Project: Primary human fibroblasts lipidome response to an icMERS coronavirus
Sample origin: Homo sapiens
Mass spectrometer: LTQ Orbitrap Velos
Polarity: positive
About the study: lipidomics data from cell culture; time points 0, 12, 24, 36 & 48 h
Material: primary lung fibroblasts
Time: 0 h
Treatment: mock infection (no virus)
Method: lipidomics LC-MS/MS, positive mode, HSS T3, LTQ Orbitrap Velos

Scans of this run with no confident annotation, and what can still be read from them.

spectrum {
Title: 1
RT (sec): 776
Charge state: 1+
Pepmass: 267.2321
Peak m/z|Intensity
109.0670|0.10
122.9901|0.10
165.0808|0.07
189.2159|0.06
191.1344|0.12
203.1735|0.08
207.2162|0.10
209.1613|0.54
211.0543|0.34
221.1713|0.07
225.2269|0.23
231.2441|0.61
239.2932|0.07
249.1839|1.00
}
Ion formula probably C17H31O2+. This scan alone may not settle the call. Some main peaks are unassigned, so the spectrum may be mixed.

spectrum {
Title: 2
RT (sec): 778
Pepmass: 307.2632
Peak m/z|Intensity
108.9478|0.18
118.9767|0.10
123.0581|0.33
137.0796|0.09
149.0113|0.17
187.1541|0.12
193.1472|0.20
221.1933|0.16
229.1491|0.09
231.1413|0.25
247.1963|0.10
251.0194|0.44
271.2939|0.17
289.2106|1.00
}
Not annotated.

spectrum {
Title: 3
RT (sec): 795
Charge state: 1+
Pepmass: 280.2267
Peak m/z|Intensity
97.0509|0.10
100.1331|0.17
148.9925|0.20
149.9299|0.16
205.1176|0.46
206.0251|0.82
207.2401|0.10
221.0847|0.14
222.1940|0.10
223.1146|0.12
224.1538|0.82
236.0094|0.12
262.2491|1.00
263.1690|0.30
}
Ion formula probably C17H30NO2+. Some main peaks are unassigned, so the spectrum may be mixed.

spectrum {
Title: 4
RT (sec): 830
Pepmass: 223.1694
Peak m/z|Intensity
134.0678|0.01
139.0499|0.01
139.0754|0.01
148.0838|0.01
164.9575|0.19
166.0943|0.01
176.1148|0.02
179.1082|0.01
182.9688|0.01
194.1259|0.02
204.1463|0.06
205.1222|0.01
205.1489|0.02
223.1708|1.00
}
Fragments with one fitting formula: 139.0754 C8H11O2+.

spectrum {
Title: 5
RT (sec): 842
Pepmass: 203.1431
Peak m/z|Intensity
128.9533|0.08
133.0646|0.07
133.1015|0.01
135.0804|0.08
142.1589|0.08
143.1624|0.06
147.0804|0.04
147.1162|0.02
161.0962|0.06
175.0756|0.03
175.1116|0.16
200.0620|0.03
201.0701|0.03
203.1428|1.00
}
Ion formula probably C14H19O+. Estimated probability 0.85.
Fragment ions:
m/z 133.0646 C9H9O+
m/z 133.1015 C10H13+
m/z 135.0804 C9H11O+
m/z 147.0804 C10H11O+
m/z 147.1162 C11H15+
m/z 161.0962 C11H13O+
m/z 175.1116 C12H15O+
m/z 203.1428 precursor

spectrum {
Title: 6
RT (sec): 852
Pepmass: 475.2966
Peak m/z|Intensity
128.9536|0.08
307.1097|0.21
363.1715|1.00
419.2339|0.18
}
Ion formula probably C28H44O4P+. This spectrum alone may not be enough to confirm it. Estimated probability 0.70.
Ranked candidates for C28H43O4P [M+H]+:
bis(2,4-ditert-butylphenyl) hydrogen phosphate, CC(C)(C)c1ccc(OP(=O)(O)Oc2ccc(C(C)(C)C)cc2C(C)(C)C)c(C(C)(C)C)c1 22%
bis(3,5-ditert-butyl-4-hydroxyphenyl)phosphinic acid, CC(C)(C)c1cc(P(=O)(O)c2cc(C(C)(C)C)c(O)c(C(C)(C)C)c2)cc(C(C)(C)C)c1O 4%
CC(C)(C)c1cc(-c2cc(C(C)(C)C)cc(C(C)(C)C)c2OP(O)O)c(O)c(C(C)(C)C)c1 3%
bis(3,5-ditert-butylphenyl) hydrogen phosphate, CC(C)(C)c1cc(OP(=O)(O)Oc2cc(C(C)(C)C)cc(C(C)(C)C)c2)cc(C(C)(C)C)c1 3%
not listed 68%
Fragment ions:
m/z 307.1097 C16H20O4P+
m/z 363.1715 C20H28O4P+
m/z 419.2339 C24H36O4P+

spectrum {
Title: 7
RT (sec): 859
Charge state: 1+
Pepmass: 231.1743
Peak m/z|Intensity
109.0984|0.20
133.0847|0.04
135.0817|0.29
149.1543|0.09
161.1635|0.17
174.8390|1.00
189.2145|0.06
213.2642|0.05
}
The ion is C16H23O+. This scan alone may not settle the call. Some main peaks are unassigned, so the spectrum may be mixed.

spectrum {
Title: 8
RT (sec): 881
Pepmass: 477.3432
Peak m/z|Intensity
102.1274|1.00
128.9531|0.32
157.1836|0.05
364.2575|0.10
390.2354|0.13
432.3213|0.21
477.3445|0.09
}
Mass differences fit CH3NO to 432.3213. Fragments with one fitting formula: 102.1274 C6H16N+.

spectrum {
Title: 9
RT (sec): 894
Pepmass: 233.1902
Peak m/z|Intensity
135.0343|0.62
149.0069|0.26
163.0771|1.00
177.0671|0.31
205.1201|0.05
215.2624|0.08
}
The ion is C16H25O+. This scan alone may not settle the call. Some main peaks are unassigned, so the spectrum may be mixed.

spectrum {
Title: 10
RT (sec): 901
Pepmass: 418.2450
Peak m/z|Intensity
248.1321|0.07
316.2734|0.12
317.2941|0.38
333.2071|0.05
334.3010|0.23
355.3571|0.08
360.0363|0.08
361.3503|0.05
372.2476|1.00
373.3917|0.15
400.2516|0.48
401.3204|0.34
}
The ion is C21H32N5O4+. This scan alone may not settle the call. Some main peaks are unassigned, so the spectrum may be mixed.

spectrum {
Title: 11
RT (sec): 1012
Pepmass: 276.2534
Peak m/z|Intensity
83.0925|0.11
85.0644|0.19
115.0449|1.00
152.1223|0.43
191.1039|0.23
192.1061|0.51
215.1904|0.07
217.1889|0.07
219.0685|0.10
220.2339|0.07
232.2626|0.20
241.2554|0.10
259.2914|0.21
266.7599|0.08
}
Mass differences fit CO2 to 232.2626.

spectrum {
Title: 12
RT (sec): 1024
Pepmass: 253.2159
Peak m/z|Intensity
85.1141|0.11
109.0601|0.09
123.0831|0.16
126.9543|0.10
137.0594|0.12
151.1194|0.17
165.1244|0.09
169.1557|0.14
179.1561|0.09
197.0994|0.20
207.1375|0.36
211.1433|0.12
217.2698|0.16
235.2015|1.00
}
The ion is C16H29O2+. Some main peaks are unassigned, so the spectrum may be mixed.

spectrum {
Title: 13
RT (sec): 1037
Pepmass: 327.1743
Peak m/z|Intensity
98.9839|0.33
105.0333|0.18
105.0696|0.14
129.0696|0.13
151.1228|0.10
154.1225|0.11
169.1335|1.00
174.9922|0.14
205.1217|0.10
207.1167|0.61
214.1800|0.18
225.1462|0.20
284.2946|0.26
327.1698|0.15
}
Ion formula probably C24H23O+.

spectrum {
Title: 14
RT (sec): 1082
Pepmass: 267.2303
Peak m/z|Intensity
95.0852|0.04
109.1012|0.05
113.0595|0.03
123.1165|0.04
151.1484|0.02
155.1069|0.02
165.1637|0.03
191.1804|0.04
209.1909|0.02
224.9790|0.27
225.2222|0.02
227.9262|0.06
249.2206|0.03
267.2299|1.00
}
Mass differences fit H2O to 249.2206. Fragments with one fitting formula: 165.1637 C12H21+, 155.1069 C9H15O2+, 151.1484 C11H19+, 123.1165 C9H15+, 113.0595 C6H9O2+, 109.1012 C8H13+, 95.0852 C7H11+.

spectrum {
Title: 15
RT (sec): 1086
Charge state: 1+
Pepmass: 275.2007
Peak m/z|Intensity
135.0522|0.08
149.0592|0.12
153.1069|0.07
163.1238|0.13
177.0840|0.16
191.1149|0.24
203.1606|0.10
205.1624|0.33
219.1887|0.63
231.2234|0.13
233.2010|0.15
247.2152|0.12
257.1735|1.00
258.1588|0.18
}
The ion is C18H27O2+. This scan alone may not settle the call. Some main peaks are unassigned, so the spectrum may be mixed.

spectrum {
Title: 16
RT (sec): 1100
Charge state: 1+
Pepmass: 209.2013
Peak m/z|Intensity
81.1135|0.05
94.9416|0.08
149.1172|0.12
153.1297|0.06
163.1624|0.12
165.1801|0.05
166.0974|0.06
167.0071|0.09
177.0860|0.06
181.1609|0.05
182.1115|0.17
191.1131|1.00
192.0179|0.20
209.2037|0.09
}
No annotation.

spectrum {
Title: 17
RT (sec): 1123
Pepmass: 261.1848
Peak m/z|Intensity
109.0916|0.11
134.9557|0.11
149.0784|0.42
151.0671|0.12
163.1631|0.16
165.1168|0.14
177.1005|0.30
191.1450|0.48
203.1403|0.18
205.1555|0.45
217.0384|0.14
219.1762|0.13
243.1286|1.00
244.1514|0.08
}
The ion is C17H25O2+. This scan alone may not settle the call. Some main peaks are unassigned, so the spectrum may be mixed.

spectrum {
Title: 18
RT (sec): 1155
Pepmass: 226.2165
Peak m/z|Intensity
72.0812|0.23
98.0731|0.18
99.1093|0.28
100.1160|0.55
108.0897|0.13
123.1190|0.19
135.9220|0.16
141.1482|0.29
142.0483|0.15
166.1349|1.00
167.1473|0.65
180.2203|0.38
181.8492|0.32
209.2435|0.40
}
Ion formula probably C14H28NO+. Some main peaks are unassigned, so the spectrum may be mixed.

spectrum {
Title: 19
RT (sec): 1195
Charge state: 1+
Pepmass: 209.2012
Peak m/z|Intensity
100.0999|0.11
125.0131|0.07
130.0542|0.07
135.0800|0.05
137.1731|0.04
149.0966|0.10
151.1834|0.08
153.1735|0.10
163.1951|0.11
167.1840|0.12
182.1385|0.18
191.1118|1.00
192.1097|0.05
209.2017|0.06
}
Mass differences fit CH2O2 to 163.1951.

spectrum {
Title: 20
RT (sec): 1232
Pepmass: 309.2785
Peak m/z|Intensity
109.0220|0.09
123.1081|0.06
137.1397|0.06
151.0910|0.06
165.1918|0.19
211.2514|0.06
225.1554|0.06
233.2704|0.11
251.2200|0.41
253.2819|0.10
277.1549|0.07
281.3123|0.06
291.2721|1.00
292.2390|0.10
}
Ion formula probably C20H37O2+.

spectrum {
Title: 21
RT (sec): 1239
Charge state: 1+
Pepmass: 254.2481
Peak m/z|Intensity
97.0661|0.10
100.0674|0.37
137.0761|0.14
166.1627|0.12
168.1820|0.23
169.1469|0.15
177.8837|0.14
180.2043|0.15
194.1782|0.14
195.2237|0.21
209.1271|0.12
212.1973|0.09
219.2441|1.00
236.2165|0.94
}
Unassigned.

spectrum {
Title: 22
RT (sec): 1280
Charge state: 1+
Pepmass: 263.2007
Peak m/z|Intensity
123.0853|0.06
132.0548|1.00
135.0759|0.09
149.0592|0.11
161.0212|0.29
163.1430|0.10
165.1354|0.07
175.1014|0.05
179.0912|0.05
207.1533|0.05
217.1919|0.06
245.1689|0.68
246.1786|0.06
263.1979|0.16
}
The ion is C17H27O2+. This scan alone may not settle the call. Some main peaks are unassigned, so the spectrum may be mixed.

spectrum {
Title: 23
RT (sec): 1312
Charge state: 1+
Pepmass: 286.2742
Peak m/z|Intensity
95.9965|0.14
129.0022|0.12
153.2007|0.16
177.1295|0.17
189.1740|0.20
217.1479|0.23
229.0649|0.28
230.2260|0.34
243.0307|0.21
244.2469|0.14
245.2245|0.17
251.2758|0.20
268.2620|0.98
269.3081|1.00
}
Ion formula probably C17H36NO2+. Some main peaks are unassigned, so the spectrum may be mixed.

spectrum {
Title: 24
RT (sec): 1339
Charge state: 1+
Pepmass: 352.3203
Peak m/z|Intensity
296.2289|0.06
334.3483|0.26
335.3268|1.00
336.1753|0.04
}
The ion is C22H42NO2+. This scan alone may not settle the call. Some main peaks are unassigned, so the spectrum may be mixed.

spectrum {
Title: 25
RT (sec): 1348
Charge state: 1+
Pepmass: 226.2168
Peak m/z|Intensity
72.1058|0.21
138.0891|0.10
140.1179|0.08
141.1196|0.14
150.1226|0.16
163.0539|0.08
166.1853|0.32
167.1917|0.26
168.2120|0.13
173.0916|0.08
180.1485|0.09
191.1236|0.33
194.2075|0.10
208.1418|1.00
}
No confident match or formula.

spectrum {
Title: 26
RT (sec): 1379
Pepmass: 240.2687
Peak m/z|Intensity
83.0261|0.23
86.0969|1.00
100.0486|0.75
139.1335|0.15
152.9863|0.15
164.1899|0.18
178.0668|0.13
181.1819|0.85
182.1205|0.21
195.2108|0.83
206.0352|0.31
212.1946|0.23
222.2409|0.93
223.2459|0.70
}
The ion is C16H34N+. Some main peaks are unassigned, so the spectrum may be mixed.

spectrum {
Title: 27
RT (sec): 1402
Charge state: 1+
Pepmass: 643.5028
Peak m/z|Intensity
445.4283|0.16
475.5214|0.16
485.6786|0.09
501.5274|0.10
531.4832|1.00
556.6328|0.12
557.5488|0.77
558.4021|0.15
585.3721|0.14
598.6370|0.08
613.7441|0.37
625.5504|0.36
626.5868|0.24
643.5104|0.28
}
Reads as inorganic or metal-containing ion. Estimated probability 0.65.

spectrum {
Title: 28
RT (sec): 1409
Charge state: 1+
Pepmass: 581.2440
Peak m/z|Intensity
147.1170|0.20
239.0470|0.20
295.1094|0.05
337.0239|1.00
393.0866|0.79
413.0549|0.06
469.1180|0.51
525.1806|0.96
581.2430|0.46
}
Mass differences fit C4H8 to 525.1806. Fragments with one fitting formula: 147.1170 C11H15+.

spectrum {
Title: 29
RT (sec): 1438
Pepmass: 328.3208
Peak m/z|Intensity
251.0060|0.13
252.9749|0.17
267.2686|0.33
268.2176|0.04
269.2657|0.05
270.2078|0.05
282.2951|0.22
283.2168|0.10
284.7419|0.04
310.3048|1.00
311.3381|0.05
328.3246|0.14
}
The ion is C20H42NO2+. Some main peaks are unassigned, so the spectrum may be mixed.
